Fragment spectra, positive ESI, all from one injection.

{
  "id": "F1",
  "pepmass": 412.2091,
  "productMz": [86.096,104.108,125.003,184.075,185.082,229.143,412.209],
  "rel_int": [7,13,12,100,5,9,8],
  "label": ["C5H12N+","C5H14NO+","","","C9H13O4+","","C17H35NO8P+ precursor"]
}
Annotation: Tentatively the lipid LPC 9:1;O (C17H34NO8P, [M+H]+). (p = 0.51). RT = 3.5 min

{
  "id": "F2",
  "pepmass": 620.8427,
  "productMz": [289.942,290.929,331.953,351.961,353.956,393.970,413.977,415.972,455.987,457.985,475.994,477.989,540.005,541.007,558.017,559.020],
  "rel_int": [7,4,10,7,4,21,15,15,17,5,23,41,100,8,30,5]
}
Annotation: Reads as inorganic or metal-containing ion. (p = 0.80). RT = 4.2 min

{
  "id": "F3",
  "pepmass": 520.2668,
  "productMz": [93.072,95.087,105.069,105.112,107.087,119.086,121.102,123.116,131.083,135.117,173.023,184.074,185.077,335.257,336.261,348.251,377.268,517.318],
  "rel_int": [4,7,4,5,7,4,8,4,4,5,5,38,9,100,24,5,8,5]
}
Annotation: Composition C24H43NO9P+; not identified further. A better scan would help confirm this. RT = 6.2 min

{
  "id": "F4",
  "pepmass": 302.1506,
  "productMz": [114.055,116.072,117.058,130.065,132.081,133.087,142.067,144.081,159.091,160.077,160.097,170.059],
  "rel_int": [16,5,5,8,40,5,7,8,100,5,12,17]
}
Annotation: Low-mass fragments fit 144.081 C10H10N+, 132.081 C9H10N+, 114.055 C5H8NO2+. Formula: undetermined. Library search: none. RT = 3.2 min

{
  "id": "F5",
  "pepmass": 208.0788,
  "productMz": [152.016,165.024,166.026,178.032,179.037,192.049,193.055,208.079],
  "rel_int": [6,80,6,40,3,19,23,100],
  "label": ["C7H6NOS+ loss of C4H8","C8H7NOS+•","","C9H8NOS+ loss of C2H6","","C10H10NOS+ loss of CH4","","C11H14NOS+ precursor"]
}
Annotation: Tentative composition C11H14NOS+. The call may need more than this one scan. (p = 0.82). RT = 5.6 min

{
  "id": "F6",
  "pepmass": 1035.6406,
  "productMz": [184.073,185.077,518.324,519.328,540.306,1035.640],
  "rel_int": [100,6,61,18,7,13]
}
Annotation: Likely the lipid LPC 18:3 (C26H48NO7P, [2M+H]+). This ion alone may not settle the call. (p = 0.81). RT = 6.4 min

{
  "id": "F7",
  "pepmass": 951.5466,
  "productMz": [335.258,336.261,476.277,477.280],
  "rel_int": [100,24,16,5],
  "label": ["C21H35O3+","","",""]
}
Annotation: Tentatively the lipid LPE 18:3 (C23H42NO7P, [2M+H]+). This ion alone may not settle the call. (p = 0.56). RT = 6.4 min

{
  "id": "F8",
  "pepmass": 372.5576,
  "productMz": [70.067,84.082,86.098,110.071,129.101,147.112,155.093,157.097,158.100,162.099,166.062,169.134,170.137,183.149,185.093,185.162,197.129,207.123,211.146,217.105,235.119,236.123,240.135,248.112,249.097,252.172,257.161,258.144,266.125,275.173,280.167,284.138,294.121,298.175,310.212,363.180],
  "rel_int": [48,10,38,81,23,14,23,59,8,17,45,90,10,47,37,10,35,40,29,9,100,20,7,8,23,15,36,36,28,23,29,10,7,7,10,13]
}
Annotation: Low-mass fragments fit 169.134 C9H17N2O+, 110.071 C5H8N3+. Commonly read as 110.071 (histidine immonium), though other structures fit. Formula: undetermined. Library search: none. RT = 3.5 min

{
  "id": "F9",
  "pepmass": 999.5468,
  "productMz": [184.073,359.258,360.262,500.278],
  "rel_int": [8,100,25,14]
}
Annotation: Tentative composition C50H85N2O14P2+. This ion alone may not settle the call. RT = 6.4 min

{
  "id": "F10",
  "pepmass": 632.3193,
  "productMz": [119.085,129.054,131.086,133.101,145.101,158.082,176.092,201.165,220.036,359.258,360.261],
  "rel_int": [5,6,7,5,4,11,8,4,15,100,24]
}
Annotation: Low-mass fragments fit 158.082 C7H12NO3+, 131.086 C10H11+. Formula: undetermined. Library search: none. RT = 6.4 min

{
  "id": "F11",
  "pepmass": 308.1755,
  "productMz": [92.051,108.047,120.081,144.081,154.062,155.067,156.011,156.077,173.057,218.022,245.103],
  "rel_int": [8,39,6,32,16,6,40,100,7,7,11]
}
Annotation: Low-mass fragments fit 144.081 C10H10N+, 120.081 C8H10N+. Formula: undetermined. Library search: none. RT = 4.4 min

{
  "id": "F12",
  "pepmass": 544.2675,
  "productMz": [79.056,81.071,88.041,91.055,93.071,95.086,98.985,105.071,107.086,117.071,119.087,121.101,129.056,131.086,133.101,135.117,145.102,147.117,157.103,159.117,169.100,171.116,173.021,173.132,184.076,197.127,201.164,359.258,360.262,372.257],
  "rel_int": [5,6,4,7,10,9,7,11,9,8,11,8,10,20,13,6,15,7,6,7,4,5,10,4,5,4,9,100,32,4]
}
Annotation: Composition C26H43NO9P+; not identified further. RT = 6.3 min

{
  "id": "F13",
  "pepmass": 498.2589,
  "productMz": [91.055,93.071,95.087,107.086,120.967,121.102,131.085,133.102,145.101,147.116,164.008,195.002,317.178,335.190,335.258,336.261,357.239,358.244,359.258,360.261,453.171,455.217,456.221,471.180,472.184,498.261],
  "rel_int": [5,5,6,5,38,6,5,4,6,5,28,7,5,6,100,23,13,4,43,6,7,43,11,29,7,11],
  "label": ["C7H7+","C7H9+","","C8H11+","","C9H13+","C10H11+","C10H13+","C11H13+","","C2H8NNaO4P+","","","","C19H36NaO3+","","","","C21H36NaO3+","","","C21H37NaO7P+ loss of C2H5N","","","","C23H42NNaO7P+ precursor"]
}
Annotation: Tentatively the lipid LPE 18:3 (C23H42NO7P, [M+Na]+). (p = 0.64). RT = 6.4 min

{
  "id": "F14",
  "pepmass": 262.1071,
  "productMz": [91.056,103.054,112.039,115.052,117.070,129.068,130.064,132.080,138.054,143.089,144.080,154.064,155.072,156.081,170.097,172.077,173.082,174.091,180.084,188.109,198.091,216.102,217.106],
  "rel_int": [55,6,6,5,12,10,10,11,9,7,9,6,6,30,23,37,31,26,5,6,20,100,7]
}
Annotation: Losses from the precursor: CH2O2 to 216.102, CH2O2 + H2O to 198.091. Low-mass fragments fit 173.082 C9H9N4+, 170.097 C12H12N+, 117.070 C9H9+, 103.054 C8H7+. Formula: undetermined. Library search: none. RT = 4.2 min

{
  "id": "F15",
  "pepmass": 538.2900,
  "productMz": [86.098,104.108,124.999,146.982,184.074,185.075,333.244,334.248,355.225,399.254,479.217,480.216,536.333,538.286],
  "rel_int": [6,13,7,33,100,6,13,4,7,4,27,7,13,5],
  "label": ["","C5H14NO+","","C2H5NaO4P+","","","C21H33O3+","","","C25H35O4+","C23H37NaO7P+ loss of C3H9N","","","C26H46NNaO7P+ precursor"]
}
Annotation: Tentative composition C26H46NNaO7P+. (p = 0.68). RT = 6.2 min

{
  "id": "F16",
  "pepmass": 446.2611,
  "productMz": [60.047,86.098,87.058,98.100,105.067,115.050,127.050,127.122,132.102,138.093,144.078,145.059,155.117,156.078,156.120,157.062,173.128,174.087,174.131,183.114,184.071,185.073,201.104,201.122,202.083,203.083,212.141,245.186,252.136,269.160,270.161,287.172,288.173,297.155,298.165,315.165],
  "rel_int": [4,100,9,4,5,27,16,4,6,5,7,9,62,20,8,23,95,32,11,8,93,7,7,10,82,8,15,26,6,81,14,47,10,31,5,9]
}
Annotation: Low-mass fragments fit 157.062 C6H9N2O3+, 127.050 C5H7N2O2+. Formula: undetermined. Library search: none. RT = 3.4 min

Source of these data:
Source given for the study: food metagenome
Instrument: maXis
Study design: Food and beverage samples (tea, coffee, tomato, meat, milk and yogurt) were profiled by untargeted LC-MS/MS as part of a FoodOmics class project. The design is mainly a survey of food types, with some time-course tomato samples.
Material: beef
Method: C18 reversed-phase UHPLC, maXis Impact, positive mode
Extract: ethanol
Dataset: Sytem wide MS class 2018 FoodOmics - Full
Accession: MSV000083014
